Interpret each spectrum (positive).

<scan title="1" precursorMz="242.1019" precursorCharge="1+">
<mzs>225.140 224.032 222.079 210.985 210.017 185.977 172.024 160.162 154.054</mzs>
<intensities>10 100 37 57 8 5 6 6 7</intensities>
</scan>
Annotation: Best ion formula, uncertain: C11H16NO5+. A better scan would help confirm this. Some main peaks are unassigned, so the spectrum may be mixed. Retention 391 s.

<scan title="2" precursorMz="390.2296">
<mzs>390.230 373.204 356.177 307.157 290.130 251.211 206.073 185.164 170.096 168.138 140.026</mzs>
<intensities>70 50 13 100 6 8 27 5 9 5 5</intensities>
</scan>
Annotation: Precursor loses NH3 to 373.204. Small ions: 170.096 C12H12N+, 168.138 C10H18NO+. Ranked ion formulas (unconfirmed): C22H33ClN3O+, score 0.48. Retention 414 s.

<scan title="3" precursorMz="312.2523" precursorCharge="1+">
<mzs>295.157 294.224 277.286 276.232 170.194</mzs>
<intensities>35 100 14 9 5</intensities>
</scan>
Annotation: Ion formula C18H34NO3+; adduct and structure open. A better scan would help confirm this. Some main peaks are unassigned, so the spectrum may be mixed. Retention 387 s.

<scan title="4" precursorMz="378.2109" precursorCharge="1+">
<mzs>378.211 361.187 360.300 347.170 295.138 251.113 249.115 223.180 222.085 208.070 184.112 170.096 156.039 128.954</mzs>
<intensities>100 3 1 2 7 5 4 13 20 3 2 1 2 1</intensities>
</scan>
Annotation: Precursor loses CH5N to 347.170. Small ions: 170.096 C12H12N+. Retention 461 s.

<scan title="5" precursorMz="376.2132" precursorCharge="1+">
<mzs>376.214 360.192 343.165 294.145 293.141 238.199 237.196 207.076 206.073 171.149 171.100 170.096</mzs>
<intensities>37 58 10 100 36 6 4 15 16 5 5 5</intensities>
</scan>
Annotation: Best ion formula, uncertain: C21H31ClN3O+. A better scan would help confirm this. Some main peaks are unassigned, so the spectrum may be mixed. Retention 397 s.

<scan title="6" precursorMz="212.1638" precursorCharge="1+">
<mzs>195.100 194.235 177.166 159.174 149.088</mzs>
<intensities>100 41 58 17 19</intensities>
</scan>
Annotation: Best ion formula, uncertain: C12H22NO2+. Some main peaks are unassigned, so the spectrum may be mixed. Retention 456 s.

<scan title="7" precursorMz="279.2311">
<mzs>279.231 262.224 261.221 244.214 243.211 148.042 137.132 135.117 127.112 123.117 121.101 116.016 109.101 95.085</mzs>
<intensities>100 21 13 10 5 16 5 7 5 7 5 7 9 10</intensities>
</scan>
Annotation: Ion formula C18H31O2+; adduct and structure open. Retention 470 s.
Peak assignments: 279.231 C18H31O2+ (precursor); 261.221 C18H29O+; 243.211 C18H27+; 137.132 C10H17+; 135.117 C10H15+; 127.112 C8H15O+; 123.117 C9H15+; 121.101 C9H13+; 109.101 C8H13+; 95.085 C7H11+

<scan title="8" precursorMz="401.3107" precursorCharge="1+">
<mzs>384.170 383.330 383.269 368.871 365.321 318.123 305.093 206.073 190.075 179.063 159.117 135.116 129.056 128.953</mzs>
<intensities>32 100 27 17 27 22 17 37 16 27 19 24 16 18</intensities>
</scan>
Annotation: Small ions: 159.117 C12H15+, 135.116 C10H15+. Retention 487 s.

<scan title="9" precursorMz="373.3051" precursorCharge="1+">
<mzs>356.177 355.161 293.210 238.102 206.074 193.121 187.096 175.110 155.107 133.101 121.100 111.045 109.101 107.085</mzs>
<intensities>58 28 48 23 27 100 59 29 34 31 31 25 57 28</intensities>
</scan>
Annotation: Small ions: 155.107 C9H15O2+, 133.101 C10H13+, 111.045 C6H7O2+, 109.101 C8H13+, 107.085 C8H11+. Retention 440 s.

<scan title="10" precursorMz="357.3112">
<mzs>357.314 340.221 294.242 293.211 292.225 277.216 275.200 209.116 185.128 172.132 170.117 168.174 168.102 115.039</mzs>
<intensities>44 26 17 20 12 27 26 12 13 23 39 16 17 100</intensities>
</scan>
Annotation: Best ion formula, uncertain: C20H41N2O3+. Retention 380 s.
Peak assignments: 357.314 C20H41N2O3+ (precursor); 294.242 C18H32NO2+; 185.128 C9H17N2O2+; 172.132 C9H18NO2+; 170.117 C9H16NO2+; 168.174 C11H22N+; 168.102 C9H14NO2+; 115.039 C5H7O3+

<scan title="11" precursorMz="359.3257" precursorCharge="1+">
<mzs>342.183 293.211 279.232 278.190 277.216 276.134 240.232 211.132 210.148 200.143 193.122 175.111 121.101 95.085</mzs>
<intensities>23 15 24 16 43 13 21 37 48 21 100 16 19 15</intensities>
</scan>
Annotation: Small ions: 121.101 C9H13+, 95.085 C7H11+. Retention 486 s.

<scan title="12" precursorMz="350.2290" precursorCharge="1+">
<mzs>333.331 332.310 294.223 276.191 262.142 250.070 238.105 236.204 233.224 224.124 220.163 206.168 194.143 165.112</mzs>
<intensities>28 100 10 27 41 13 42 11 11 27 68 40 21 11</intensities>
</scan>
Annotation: Ion formula C18H33NNaO4+; adduct and structure open. A better scan would help confirm this. Retention 451 s.

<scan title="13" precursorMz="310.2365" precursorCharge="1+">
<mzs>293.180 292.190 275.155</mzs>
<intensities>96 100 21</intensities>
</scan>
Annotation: Ion formula C18H32NO3+; adduct and structure open. A better scan would help confirm this. Some main peaks are unassigned, so the spectrum may be mixed. Retention 486 s.

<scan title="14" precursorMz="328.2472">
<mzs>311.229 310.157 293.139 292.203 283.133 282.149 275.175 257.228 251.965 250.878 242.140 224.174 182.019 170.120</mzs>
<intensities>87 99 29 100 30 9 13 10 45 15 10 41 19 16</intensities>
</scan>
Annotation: Ion formula C18H34NO4+; adduct and structure open. A better scan would help confirm this. Some main peaks are unassigned, so the spectrum may be mixed. Retention 450 s.

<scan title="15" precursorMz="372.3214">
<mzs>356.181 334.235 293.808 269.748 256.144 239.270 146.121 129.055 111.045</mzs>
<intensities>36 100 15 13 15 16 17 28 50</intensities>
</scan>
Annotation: Small ions: 129.055 C6H9O3+, 111.045 C6H7O2+. Retention 441 s.

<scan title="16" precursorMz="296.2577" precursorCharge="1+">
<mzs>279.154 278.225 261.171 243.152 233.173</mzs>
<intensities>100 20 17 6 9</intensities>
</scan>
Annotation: Best ion formula, uncertain: C18H34NO2+. Some main peaks are unassigned, so the spectrum may be mixed. Retention 433 s.

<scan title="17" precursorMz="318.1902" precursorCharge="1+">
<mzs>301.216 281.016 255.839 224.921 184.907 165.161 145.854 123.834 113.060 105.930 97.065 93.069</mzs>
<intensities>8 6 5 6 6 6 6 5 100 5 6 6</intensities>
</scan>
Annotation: Best ion formula, uncertain: C15H28NO6+. A better scan would help confirm this. Retention 436 s.
Peak assignments: 113.060 C6H9O2+; 97.065 C6H9O+; 93.069 C7H9+

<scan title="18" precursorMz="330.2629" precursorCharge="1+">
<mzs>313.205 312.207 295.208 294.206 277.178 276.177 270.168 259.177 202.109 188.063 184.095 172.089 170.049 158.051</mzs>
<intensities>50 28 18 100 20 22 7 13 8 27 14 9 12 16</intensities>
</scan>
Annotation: Best ion formula, uncertain: C18H36NO4+. Some main peaks are unassigned, so the spectrum may be mixed. Retention 419 s.

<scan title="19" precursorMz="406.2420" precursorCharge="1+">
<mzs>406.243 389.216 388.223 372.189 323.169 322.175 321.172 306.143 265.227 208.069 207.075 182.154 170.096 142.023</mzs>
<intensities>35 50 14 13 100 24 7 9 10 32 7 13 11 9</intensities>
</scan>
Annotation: Precursor loses NH3 to 389.216. Small ions: 170.096 C12H12N+. Retention 465 s.

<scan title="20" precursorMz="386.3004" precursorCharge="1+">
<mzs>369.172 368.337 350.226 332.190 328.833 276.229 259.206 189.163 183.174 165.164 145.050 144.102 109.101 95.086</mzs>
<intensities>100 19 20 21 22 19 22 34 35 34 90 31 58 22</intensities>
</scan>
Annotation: Small ions: 165.164 C12H21+, 145.050 C6H9O4+, 144.102 C7H14NO2+, 109.101 C8H13+, 95.086 C7H11+. Retention 419 s.

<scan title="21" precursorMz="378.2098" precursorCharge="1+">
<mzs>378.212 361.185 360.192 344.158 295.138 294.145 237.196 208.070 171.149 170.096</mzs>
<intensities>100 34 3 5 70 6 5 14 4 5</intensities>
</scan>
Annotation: Precursor loses NH3 to 361.185. Small ions: 171.149 C9H19N2O+, 170.096 C12H12N+. Ranked ion formulas (unconfirmed): C16H29N5NaO4+, score 0.37. Retention 396 s.

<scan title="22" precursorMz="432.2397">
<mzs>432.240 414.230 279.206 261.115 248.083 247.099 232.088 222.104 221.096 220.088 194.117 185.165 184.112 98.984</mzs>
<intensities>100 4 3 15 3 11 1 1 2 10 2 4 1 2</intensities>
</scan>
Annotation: Precursor loses H2O to 414.230. Ranked ion formulas (unconfirmed): C24H35ClN3O2+, score 0.74. If right, neutral C24H34ClN3O2, [M+H]+. Assuming C24H35ClN3O2+: fragments: 414.230 C24H33ClN3O+, 279.206 C16H27N2O2+, 261.115 C15H18ClN2+, 248.083 C14H15ClNO+, 247.099 C14H16ClN2+, 232.088 C14H15ClN+, 222.104 C13H17ClN+, 221.096 C16H13O+, 220.088 C13H15ClN+, 194.117 C11H16NO2+, 185.165 C10H21N2O+, 184.112 C13H14N+. Retention 454 s.

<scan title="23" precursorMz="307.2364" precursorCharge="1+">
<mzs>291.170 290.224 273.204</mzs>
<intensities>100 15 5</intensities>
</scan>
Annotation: Best ion formula, uncertain: C18H31N2O2+. Some main peaks are unassigned, so the spectrum may be mixed. Retention 402 s.

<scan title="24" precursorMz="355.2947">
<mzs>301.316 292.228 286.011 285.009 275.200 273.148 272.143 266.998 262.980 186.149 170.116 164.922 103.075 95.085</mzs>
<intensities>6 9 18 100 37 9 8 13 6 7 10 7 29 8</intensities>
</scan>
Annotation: Likely siloxane background ion. Retention 428 s.

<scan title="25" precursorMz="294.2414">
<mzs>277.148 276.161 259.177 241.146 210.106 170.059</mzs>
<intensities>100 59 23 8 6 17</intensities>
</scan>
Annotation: Ion formula C18H32NO2+; adduct and structure open. A better scan would help confirm this. Some main peaks are unassigned, so the spectrum may be mixed. Retention 404 s.

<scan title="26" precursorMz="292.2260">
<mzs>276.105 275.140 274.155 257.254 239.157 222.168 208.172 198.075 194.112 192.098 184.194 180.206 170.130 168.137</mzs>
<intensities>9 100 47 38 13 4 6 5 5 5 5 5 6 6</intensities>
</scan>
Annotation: Best ion formula, uncertain: C18H30NO2+. Some main peaks are unassigned, so the spectrum may be mixed. Retention 407 s.

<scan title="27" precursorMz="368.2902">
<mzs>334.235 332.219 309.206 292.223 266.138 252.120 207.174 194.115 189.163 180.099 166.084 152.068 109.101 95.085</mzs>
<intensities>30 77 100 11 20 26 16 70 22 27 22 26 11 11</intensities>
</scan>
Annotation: Small ions: 109.101 C8H13+, 95.085 C7H11+. Retention 463 s.

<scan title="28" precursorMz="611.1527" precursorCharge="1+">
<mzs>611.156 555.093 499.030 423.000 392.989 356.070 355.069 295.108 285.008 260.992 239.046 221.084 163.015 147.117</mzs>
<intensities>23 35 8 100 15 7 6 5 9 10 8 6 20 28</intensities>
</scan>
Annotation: Precursor loses C4H8 to 555.093. Small ions: 147.117 C11H15+. Retention 488 s.

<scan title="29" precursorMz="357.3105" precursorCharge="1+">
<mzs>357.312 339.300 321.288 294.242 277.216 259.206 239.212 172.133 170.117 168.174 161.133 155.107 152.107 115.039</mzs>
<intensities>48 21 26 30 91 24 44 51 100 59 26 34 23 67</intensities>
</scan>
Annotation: Precursor loses H2O to 339.300. Ranked ion formulas (unconfirmed): C20H41N2O3+, score 0.83. If right, neutral C20H40N2O3, [M+H]+. Assuming C20H41N2O3+: fragments: 339.300 C20H39N2O2+, 294.242 C18H32NO2+, 239.212 C14H27N2O+, 172.133 C9H18NO2+, 170.117 C9H16NO2+, 168.174 C11H22N+, 161.133 C12H17+, 155.107 C9H15O2+, 152.107 C9H14NO+, 115.039 C5H7O3+. Retention 438 s.

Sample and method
Sample origin: Mus musculus
MS platform: LTQ Orbitrap Velos
Preparation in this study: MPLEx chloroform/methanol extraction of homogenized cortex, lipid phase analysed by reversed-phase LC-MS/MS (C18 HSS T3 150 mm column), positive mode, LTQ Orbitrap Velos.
Sample: method: LC-MS/MS lipidomics, positive mode, C18 150 mm; strain: C57BL/6J; time: 6 days; material: brain cortex; extract: MPLEx chloroform/methanol, lipid phase; treatment: wild-type West Nile virus
Data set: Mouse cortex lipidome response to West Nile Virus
Tags: omics, lipidomics, WNV
